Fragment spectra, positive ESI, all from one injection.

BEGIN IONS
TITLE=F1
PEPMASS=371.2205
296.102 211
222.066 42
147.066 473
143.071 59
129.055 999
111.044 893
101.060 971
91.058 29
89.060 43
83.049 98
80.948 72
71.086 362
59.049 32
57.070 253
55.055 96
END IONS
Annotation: Formula candidates: C16H36O7P+ (score 0.58, explains 84%); C21H32NaO4+ (score 0.11, explains 84%). Top candidate: [M+H]+ of C16H35O7P. Assuming C16H36O7P+: fragment formulas: 147.066 C6H11O4+, 143.071 C7H11O3+, 129.055 C6H9O3+, 111.044 C6H7O2+, 101.060 C5H9O2+, 89.060 C4H9O2+, 83.049 C5H7O+, 71.086 C5H11+, 57.070 C4H9+, 55.055 C4H7+. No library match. It comes off at 935 s.

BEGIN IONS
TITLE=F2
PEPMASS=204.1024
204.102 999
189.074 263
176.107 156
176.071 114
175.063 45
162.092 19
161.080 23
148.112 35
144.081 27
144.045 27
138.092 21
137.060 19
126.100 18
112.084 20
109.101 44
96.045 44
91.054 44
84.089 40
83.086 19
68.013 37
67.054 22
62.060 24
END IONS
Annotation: Composition C12H14NO2+; not identified further. Possibly formed in the source. Estimated probability 1.00. It comes off at 943 s.
Assigned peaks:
204.102 C12H14NO2+ (precursor)
176.107 C11H14NO+
176.071 C10H10NO2+
175.063 C10H9NO2+•
162.092 C10H12NO+
148.112 C10H14N+
144.081 C10H10N+
144.045 C9H6NO+
138.092 C8H12NO+
137.060 C8H9O2+
96.045 C5H6NO+
91.054 C7H7+
83.086 C6H11+
68.013 C3H2NO+
67.054 C5H7+
62.060 C2H8NO+

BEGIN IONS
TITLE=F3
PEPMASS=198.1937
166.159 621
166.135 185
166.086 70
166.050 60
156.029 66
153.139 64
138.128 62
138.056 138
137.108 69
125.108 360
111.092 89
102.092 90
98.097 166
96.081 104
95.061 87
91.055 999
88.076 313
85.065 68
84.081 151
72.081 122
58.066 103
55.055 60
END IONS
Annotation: Formula: undetermined. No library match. It comes off at 874 s.

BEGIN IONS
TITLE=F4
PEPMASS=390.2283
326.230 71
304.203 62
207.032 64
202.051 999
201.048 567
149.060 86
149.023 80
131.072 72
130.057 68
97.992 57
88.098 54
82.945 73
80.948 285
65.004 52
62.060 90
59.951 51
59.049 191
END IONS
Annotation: Small ions: 149.023 C8H5O3+, 62.060 C2H8NO+, 59.049 C3H7O+. Formula: undetermined. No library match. It comes off at 882 s.

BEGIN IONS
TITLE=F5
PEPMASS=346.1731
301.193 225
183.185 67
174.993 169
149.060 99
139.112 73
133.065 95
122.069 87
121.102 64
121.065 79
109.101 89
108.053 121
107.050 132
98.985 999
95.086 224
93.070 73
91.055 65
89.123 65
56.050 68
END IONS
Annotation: Small ions: 139.112 C9H15O+, 121.102 C9H13+, 121.065 C8H9O+, 109.101 C8H13+, 107.050 C7H7O+, 95.086 C7H11+, 56.050 C3H6N+. Formula: undetermined. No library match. It comes off at 915 s.

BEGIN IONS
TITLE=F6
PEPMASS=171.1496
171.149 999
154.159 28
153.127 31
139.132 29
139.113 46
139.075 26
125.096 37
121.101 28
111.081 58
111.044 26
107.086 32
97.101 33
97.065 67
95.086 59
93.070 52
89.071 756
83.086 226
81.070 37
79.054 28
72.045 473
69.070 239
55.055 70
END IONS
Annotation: [M+H]+ of C9H18N2O; best candidate, uncertain: 3-Cyclohexyl-1,1-dimethylurea, CN(C)C(=O)NC1CCCCC1. Estimated probability 0.59. It comes off at 902 s.
Candidates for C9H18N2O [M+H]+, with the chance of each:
3-Cyclohexyl-1,1-dimethylurea, CN(C)C(=O)NC1CCCCC1: 59%
something else: 41%
Assigned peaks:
171.149 C9H19N2O+ (precursor)
125.096 C8H13O+
111.081 C7H11O+
107.086 C8H11+
97.101 C7H13+
97.065 C6H9O+
95.086 C7H11+
93.070 C7H9+
89.071 C3H9N2O+
83.086 C6H11+
81.070 C6H9+
72.045 C3H6NO+
69.070 C5H9+
55.055 C4H7+

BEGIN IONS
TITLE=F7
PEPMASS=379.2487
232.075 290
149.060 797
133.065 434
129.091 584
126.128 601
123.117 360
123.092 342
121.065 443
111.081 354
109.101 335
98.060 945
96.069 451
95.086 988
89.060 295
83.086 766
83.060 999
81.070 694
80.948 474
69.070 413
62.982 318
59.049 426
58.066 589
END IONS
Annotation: Tentative composition C22H35O5+. Estimated probability 0.66. It comes off at 877 s.
Assigned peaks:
149.060 C9H9O2+
133.065 C9H9O+
129.091 C7H13O2+
123.117 C9H15+
121.065 C8H9O+
111.081 C7H11O+
109.101 C8H13+
95.086 C7H11+
83.086 C6H11+
81.070 C6H9+
69.070 C5H9+
59.049 C3H7O+

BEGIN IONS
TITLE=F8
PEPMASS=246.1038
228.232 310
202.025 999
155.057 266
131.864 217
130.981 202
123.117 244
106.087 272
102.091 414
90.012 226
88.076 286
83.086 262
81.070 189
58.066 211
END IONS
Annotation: Small ions: 81.070 C6H9+. Formula: undetermined. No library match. It comes off at 895 s.

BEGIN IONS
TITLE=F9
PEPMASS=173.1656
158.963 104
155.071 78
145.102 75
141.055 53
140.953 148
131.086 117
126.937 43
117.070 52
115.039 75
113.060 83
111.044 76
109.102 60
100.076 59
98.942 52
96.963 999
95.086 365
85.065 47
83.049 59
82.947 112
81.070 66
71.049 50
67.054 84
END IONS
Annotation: C9H21N2O+; most likely C9H20N2O as [M+H]+. No structure assigned. It comes off at 963 s.

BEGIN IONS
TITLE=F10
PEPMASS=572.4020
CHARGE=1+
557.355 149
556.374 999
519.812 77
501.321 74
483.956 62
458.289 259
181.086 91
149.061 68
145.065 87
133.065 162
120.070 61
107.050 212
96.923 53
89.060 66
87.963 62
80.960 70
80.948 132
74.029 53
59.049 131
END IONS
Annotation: Small ions: 133.065 C9H9O+, 107.050 C7H7O+, 89.060 C4H9O2+, 59.049 C3H7O+. Formula: undetermined. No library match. It comes off at 882 s.

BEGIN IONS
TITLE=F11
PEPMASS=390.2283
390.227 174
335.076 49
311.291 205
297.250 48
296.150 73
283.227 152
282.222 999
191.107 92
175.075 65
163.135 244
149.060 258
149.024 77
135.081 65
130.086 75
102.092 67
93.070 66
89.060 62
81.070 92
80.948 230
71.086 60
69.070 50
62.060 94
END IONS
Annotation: Small ions: 149.024 C8H5O3+, 135.081 C9H11O+, 130.086 C6H12NO2+, 102.092 C5H12NO+, 93.070 C7H9+, 89.060 C4H9O2+, 81.070 C6H9+, 71.086 C5H11+, 62.060 C2H8NO+. Formula candidates: C22H32NO5+ (score 0.40, explains 67%). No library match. It comes off at 1007 s.

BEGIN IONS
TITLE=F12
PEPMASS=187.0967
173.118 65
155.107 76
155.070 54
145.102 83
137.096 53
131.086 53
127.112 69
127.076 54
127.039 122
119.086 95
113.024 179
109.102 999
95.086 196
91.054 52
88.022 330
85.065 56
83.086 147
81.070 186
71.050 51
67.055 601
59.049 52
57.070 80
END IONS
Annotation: C9H15O4+; most likely C9H14O4 as [M+H]+. No structure assigned. Estimated probability 0.88. It comes off at 984 s.
Assigned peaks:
155.070 C8H11O3+
127.076 C7H11O2+
127.039 C6H7O3+
113.024 C5H5O3+
109.102 C8H13+
95.086 C7H11+
91.054 C7H7+
85.065 C5H9O+
83.086 C6H11+
81.070 C6H9+
71.050 C4H7O+
67.055 C5H7+
59.049 C3H7O+
57.070 C4H9+

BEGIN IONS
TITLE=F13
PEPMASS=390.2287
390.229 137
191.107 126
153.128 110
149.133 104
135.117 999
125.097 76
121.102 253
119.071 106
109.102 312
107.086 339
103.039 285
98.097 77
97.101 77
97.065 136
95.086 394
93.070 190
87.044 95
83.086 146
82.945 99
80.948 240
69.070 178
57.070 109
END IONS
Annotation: Tentative composition C22H32NO5+. Estimated probability 0.75. It comes off at 941 s.
Assigned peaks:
390.229 C22H32NO5+ (precursor)
191.107 C12H15O2+
153.128 C10H17O+
149.133 C11H17+
135.117 C10H15+
125.097 C8H13O+
121.102 C9H13+
119.071 C5H11O3+
109.102 C8H13+
107.086 C8H11+
103.039 C4H7O3+
98.097 C6H12N+
97.101 C7H13+
97.065 C6H9O+
95.086 C7H11+
93.070 C7H9+
87.044 C4H7O2+
83.086 C6H11+
69.070 C5H9+
57.070 C4H9+

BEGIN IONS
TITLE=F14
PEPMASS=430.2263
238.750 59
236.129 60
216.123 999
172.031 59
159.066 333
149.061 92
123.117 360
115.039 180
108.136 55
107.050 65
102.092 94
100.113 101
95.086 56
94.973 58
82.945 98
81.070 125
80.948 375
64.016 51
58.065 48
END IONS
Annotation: Small ions: 159.066 C7H11O4+, 123.117 C9H15+, 115.039 C5H7O3+, 107.050 C7H7O+, 102.092 C5H12NO+, 100.113 C6H14N+, 95.086 C7H11+, 81.070 C6H9+. Formula: undetermined. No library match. It comes off at 949 s.

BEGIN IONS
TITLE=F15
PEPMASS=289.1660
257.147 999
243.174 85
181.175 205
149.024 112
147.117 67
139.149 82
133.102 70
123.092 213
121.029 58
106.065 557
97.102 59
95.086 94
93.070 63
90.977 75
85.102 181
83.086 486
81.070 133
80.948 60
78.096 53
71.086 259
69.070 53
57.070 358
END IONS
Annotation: Small ions: 147.117 C11H15+, 139.149 C10H19+, 133.102 C10H13+, 123.092 C7H11N2+, 106.065 C7H8N+, 97.102 C7H13+, 95.086 C7H11+, 93.070 C7H9+, 85.102 C6H13+, 83.086 C6H11+, 81.070 C6H9+, 71.086 C5H11+, 69.070 C5H9+, 57.070 C4H9+. Formula: undetermined. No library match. It comes off at 973 s.

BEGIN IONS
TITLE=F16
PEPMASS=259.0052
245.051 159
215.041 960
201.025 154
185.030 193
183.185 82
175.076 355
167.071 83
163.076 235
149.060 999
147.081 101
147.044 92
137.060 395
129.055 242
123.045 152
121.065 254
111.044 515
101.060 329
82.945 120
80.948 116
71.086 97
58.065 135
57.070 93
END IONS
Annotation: Small ions: 58.065 C3H8N+, 57.070 C4H9+. Formula: undetermined. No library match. It comes off at 971 s.

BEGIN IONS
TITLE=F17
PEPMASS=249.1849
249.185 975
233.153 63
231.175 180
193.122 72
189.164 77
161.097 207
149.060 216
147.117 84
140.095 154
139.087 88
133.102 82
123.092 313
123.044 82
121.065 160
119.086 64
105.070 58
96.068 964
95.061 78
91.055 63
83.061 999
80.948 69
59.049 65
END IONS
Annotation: Precursor loses H2O to 231.175. Small ions: 147.117 C11H15+, 133.102 C10H13+, 123.044 C7H7O2+, 121.065 C8H9O+, 119.086 C9H11+, 105.070 C8H9+, 91.055 C7H7+, 59.049 C3H7O+. Formula candidates: C11H26ClN4+ (score 0.13, explains 58%). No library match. It comes off at 989 s.

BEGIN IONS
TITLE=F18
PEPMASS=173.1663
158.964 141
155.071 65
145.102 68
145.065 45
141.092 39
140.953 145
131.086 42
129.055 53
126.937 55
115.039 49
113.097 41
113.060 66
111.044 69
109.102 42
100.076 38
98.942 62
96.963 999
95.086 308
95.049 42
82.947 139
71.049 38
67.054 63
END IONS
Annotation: Formula: undetermined. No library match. It comes off at 928 s.

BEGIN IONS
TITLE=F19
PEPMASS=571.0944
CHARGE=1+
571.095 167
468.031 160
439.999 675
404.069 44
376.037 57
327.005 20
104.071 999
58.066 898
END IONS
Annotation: Small ions: 104.071 C4H10NO2+, 58.066 C3H8N+. Formula: undetermined. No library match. It comes off at 930 s.

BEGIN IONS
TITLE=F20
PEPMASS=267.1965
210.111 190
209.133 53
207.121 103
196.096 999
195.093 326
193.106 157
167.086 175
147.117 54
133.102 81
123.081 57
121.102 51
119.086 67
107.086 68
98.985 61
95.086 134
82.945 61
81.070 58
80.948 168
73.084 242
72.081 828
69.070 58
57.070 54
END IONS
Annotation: Tentative composition C16H27O3+. This ion alone may not settle the call. Much of the strong signal is not assigned to this ion. It comes off at 897 s.

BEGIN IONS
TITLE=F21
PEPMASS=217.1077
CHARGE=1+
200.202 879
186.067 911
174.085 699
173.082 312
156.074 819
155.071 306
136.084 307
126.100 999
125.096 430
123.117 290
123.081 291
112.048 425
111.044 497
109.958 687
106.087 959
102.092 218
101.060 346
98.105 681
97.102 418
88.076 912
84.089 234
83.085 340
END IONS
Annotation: Tentative composition C10H17O5+. This spectrum alone may not be enough to confirm it. Much of the strong signal is not assigned to this ion. It comes off at 887 s.

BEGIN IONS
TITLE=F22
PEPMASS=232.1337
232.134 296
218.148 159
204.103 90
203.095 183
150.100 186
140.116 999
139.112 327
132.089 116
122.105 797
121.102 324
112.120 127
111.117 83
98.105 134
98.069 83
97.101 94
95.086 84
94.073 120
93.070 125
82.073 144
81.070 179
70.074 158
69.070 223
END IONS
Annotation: Composition C14H18NO2+; not identified further. This scan alone may not settle the call. Much of the strong signal is not assigned to this ion. It comes off at 965 s.

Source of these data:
Mass spectrometer: Q Exactive
Preparation in this study: Wastewater effluent samples, LC-HRMS/MS on Q Exactive, positive ionisation mode.
Material: wastewater effluent
Method: positive mode LC-MS/MS Q Exactive
Data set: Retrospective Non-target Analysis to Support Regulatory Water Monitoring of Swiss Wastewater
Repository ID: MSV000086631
